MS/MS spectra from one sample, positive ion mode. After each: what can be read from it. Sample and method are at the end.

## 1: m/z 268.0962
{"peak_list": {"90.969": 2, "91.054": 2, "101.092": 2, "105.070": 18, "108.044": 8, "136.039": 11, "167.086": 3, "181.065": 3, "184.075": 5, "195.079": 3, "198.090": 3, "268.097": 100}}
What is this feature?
Best ion formula, uncertain: C16H14NO3+. Estimated probability 0.61. Elutes at 3.8 min.
Structure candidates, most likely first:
- 0.19 2-hydroxy-5-(3-phenylpropanoylamino)benzoic acid, O=C(CCc1ccccc1)Nc1ccc(O)c(C(=O)O)c1 as [M+H-H2O]+
- 0.03 O=C1OC(CCc2ccccc2)=NC1=Cc1ccco1 as [M+H]+
- 0.78 other
Peak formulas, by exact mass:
- 268.097 C16H14NO3+ precursor
- 198.090 C13H12NO+ loss of C3H2O2
- 184.075 C12H10NO+ loss of C4H4O2
- 181.065 C13H9O+ loss of C3H5NO2
- 167.086 C13H11+ loss of C3H3NO3
- 136.039 C7H6NO2+ loss of C9H8O
- 108.044 C6H6NO+ loss of C10H8O2
- 105.070 C8H9+ loss of C8H5NO3
- 91.054 C7H7+ loss of C9H7NO3

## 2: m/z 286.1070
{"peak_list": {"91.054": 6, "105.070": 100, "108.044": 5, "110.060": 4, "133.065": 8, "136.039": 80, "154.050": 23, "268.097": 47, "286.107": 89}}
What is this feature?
Tentatively 2-hydroxy-5-(3-phenylpropanoylamino)benzoic acid, O=C(CCc1ccccc1)Nc1ccc(O)c(C(=O)O)c1 (C16H15NO4, [M+H]+). Class: Benzene and substituted derivatives. Estimated probability 0.68. Elutes at 3.8 min.
Structure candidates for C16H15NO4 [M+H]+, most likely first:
- 0.68 2-hydroxy-5-(3-phenylpropanoylamino)benzoic acid, O=C(CCc1ccccc1)Nc1ccc(O)c(C(=O)O)c1
- 0.32 other
Peak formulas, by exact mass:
- 286.107 C16H16NO4+ precursor
- 268.097 C16H14NO3+ loss of H2O
- 154.050 C7H8NO3+ loss of C9H8O
- 136.039 C7H6NO2+ loss of C9H10O2
- 133.065 C9H9O+ loss of C7H7NO3
- 108.044 C6H6NO+ loss of C10H10O3
- 105.070 C8H9+ loss of C8H7NO4
- 91.054 C7H7+ loss of C9H9NO4

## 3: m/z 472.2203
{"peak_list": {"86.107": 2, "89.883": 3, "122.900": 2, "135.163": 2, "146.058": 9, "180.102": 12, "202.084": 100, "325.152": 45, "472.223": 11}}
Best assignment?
Formula candidates: C26H31N3NaO4+ (75% of fragment height). Elutes at 3.9 min.

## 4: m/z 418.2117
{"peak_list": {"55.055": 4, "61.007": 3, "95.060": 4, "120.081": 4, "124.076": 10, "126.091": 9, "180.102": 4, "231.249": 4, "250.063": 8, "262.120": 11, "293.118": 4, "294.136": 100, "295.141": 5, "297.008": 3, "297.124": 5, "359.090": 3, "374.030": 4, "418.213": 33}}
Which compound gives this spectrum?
Best ion formula, uncertain: C25H28N3O3+. This ion alone may not settle the call. Estimated probability 0.55. Elutes at 3.8 min.
Peak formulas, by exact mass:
- 418.213 C25H28N3O3+ precursor
- 297.124 C17H17N2O3+ loss of C8H11N
- 294.136 C18H18N2O2+•
- 293.118 C19H17O3+ loss of C6H11N3
- 126.091 C7H12NO+
- 124.076 C7H10NO+
- 120.081 C8H10N+

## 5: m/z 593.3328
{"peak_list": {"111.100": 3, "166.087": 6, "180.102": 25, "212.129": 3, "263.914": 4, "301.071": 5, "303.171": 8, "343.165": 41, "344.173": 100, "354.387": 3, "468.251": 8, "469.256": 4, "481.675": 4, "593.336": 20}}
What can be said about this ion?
Tentatively Urobilinogen, CCC1=C(C)C(Cc2[nH]c(Cc3[nH]c(CC4NC(=O)C(C)=C4CC)c(C)c3CCC(=O)O)c(CCC(=O)O)c2C)NC1=O (C33H44N4O6, [M+H]+). Class: Tetrapyrroles and derivatives. Estimated probability 0.58. Elutes at 4.0 min.
Structure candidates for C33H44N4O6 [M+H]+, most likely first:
- 0.58 Urobilinogen, CCC1=C(C)C(Cc2[nH]c(Cc3[nH]c(CC4NC(=O)C(C)=C4CC)c(C)c3CCC(=O)O)c(CCC(=O)O)c2C)NC1=O
- 0.05 CCC=C(C)C(Cc1[nH]c(C=C2N=C(CC3NC(=O)C(C)=C3CC)C(C)=C2CCC(=O)O)c(CCC(=O)O)c1C)NC=O
- 0.37 other
Peak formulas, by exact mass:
- 593.336 C33H45N4O6+ precursor
- 344.173 C19H24N2O4+•
- 343.165 C19H23N2O4+
- 303.171 C17H23N2O3+
- 180.102 C10H14NO2+
- 166.087 C9H12NO2+

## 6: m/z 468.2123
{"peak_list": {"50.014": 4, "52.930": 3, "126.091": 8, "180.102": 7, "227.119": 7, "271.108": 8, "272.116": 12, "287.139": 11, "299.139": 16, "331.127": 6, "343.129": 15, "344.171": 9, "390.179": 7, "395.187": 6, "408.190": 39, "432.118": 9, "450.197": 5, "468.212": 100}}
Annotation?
C25H30N3O6+; most likely C25H29N3O6 as [M+H]+. No structure assigned. Class: Tetrapyrroles and derivatives. Estimated probability 0.95. Elutes at 3.9 min.
Structure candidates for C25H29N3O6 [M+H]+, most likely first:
- 0.10 CCC1=C(C)C(=Cc2[nH]c(C=C3NC(=O)C(C)=C3CCC(=O)O)c(CCC(=O)O)c2C)NC1=O (in silico)
- 0.03 CCC1=C(C)C(=O)NC1=Cc1[nH]c(C=C2NC(=O)C(C)=C2CCC(=O)O)c(CCC(=O)O)c1C (in silico)
- 0.87 other
Peak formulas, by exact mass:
- 468.212 C25H30N3O6+ precursor
- 395.187 C24H27O5+ loss of CH3N3O
- 390.179 C20H26N2O6+•
- 343.129 C18H19N2O5+ loss of C7H11NO
- 299.139 C17H19N2O3+ loss of C8H11NO3
- 287.139 C16H19N2O3+ loss of C9H11NO3
- 272.116 C15H16N2O3+•
- 271.108 C15H15N2O3+ loss of C10H15NO3
- 227.119 C14H15N2O+
- 180.102 C10H14NO2+
- 126.091 C7H12NO+

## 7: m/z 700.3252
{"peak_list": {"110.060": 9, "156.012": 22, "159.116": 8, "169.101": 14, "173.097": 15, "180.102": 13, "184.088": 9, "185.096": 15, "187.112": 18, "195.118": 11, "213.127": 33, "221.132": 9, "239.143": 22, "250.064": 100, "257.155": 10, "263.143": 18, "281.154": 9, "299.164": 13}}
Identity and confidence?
Formula candidates: C42H48F2NO4S+ (100% of fragment height). Low-mass fragments fit 169.101 C13H13+, 159.116 C12H15+, 110.060 C6H8NO+. Elutes at 3.8 min.

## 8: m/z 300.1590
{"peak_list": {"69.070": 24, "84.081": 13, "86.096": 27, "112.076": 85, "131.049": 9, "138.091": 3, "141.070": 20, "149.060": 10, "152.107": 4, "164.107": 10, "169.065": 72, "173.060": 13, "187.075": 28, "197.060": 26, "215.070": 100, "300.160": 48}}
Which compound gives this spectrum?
Tentatively O=C(C=CC=CC=Cc1ccc(O)c(O)c1)N1CCCCC1 (C18H21NO3, [M+H]+). Estimated probability 0.56. Elutes at 4.0 min.
Structure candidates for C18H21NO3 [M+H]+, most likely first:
- 0.56 O=C(C=CC=CC=Cc1ccc(O)c(O)c1)N1CCCCC1
- 0.44 other
Peak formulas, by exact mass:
- 300.160 C18H22NO3+ precursor
- 215.070 C13H11O3+ loss of C5H11N
- 197.060 C13H9O2+ loss of C5H13NO
- 187.075 C12H11O2+ loss of C6H11NO
- 173.060 C11H9O2+ loss of C7H13NO
- 169.065 C12H9O+ loss of C6H13NO2
- 164.107 C10H14NO+ loss of C8H8O2
- 152.107 C9H14NO+ loss of C9H8O2
- 149.060 C9H9O2+ loss of C9H13NO
- 141.070 C11H9+ loss of C7H13NO3
- 131.049 C9H7O+ loss of C9H15NO2
- 112.076 C6H10NO+ loss of C12H12O2
- 86.096 C5H12N+
- 84.081 C5H10N+
- 69.070 C5H9+

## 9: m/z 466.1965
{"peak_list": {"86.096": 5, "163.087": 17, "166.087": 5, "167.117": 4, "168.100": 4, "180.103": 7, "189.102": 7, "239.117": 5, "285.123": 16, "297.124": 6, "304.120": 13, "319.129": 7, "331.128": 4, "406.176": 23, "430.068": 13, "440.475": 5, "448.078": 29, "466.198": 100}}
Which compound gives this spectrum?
C25H28N3O6+; most likely C25H27N3O6 as [M+H]+. No structure assigned. Class: Tetrapyrroles and derivatives. Estimated probability 0.86. Elutes at 3.8 min.
Structure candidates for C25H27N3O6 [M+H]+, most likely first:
- 0.21 Uroerythrin, C=CC1=C(C)C(=O)N=C1C=c1[nH]c(=Cc2[nH]c(O)c(C)c2CCC(=O)O)c(CCC(=O)O)c1C
- 0.19 C=CC1=C(C)C(=Cc2[nH]c(C=C3NC(=O)C(C)=C3CCC(=O)O)c(CCC(=O)O)c2C)NC1=O
- 0.60 other
Peak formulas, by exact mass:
- 466.198 C25H28N3O6+ precursor
- 406.176 C23H24N3O4+ loss of C2H4O2
- 331.128 C17H19N2O5+ loss of C8H9NO
- 319.129 C16H19N2O5+ loss of C9H9NO
- 304.120 C19H16N2O2+•
- 297.124 C17H17N2O3+ loss of C8H11NO3
- 285.123 C16H17N2O3+ loss of C9H11NO3
- 189.102 C11H13N2O+
- 180.103 C10H14NO2+
- 167.117 C9H15N2O+
- 166.087 C9H12NO2+
- 163.087 C9H11N2O+
- 86.096 C5H12N+

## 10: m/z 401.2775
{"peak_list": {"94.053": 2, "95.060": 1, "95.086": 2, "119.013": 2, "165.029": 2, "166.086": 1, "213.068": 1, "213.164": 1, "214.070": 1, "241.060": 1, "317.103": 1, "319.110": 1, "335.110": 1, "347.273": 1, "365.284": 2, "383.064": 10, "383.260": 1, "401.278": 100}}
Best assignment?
Composition C22H38N2NaO3+; not identified further. This ion alone may not settle the call. Elutes at 3.9 min.

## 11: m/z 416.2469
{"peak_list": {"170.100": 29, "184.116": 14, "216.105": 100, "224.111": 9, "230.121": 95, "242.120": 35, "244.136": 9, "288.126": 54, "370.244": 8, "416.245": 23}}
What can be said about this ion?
Formula candidates: C21H38NO5S+ (89% of fragment height). Top candidate: [M+H]+ of C21H37NO5S. Under C21H38NO5S+: assigned ions: 288.126 C13H22NO4S+, 242.120 C12H20NO2S+, 230.121 C11H20NO2S+, 224.111 C12H18NOS+, 216.105 C10H18NO2S+, 184.116 C10H18NS+, 170.100 C9H16NS+. Elutes at 4.1 min.

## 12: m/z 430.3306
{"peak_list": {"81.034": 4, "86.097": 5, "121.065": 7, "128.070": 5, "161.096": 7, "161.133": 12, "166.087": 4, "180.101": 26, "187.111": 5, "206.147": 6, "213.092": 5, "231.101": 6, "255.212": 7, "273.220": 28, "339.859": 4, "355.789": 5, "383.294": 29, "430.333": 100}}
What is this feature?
Best ion formula, uncertain: C27H44NO3+. May be an in-source fragment. Estimated probability 0.74. Elutes at 3.8 min.
Peak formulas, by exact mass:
- 430.333 C27H44NO3+ precursor
- 383.294 C26H39O2+ loss of CH5NO
- 273.220 C19H29O+ loss of C8H15NO2
- 255.212 C19H27+ loss of C8H17NO3
- 231.101 C14H15O3+ loss of C13H29N
- 213.092 C14H13O2+
- 187.111 C13H15O+
- 180.101 C10H14NO2+
- 166.087 C9H12NO2+
- 161.133 C12H17+
- 161.096 C11H13O+
- 128.070 C6H10NO2+
- 121.065 C8H9O+
- 86.097 C5H12N+
- 81.034 C5H5O+

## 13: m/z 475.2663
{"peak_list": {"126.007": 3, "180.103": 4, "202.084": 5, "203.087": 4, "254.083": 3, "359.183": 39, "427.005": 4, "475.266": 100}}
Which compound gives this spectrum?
C25H40NaO7+; most likely C25H40O7 as [M+Na]+. No structure assigned. Estimated probability 0.71. Elutes at 4.0 min.
Structure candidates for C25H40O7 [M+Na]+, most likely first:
- 0.19 CCC(C)(C)C(=O)OC1CC(CO)C=C2C=CC(C)C(CCC(O)CC(O)CC(=O)O)C21
- 0.14 CCC(C)(C)C(=O)OC1CC(C)C(O)C2=CC(O)C(C)C(CCC3CC(O)CC(=O)O3)C21
- 0.06 CCC(C)(C)C(=O)OC1CC(C(=O)O)CC2CCC(C)C(CCC3CC(O)CC(=O)O3)C21
- 0.05 CCC(C)(C)C(=O)OC1CC(C)CC2=CC(=O)C(C)C(CCC(O)CC(O)CC(=O)O)C21
- 0.56 other
Peak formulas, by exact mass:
- 475.266 C25H40NaO7+ precursor
- 359.183 C19H28NaO5+ loss of C6H12O2

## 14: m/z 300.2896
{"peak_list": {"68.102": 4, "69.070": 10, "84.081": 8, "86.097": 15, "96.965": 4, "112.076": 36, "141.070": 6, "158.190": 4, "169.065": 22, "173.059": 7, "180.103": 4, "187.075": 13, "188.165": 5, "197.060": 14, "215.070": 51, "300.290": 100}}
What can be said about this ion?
Low-mass fragments fit 158.190 C10H24N+, 86.097 C5H12N+, 84.081 C5H10N+, 69.070 C5H9+. Elutes at 3.9 min.

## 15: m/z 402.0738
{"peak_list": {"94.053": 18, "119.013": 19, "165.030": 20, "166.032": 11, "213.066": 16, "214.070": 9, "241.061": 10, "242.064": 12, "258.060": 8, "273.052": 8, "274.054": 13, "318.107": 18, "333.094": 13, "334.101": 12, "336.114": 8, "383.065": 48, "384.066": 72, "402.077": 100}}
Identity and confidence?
Reads as metal adduct ion. Estimated probability 0.51. Elutes at 3.8 min.

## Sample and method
Sample origin: Homo sapiens
Mass spectrometer: Q Exactive
Study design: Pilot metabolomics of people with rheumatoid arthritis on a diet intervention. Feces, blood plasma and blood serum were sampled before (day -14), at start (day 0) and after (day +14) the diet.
Treatment: Rox diet
Material: feces
Time: 14 days before diet
Clinical group: rheumatoid arthritis
Data set: Pilot Data - Human Rheumatoid arthritis
Accession: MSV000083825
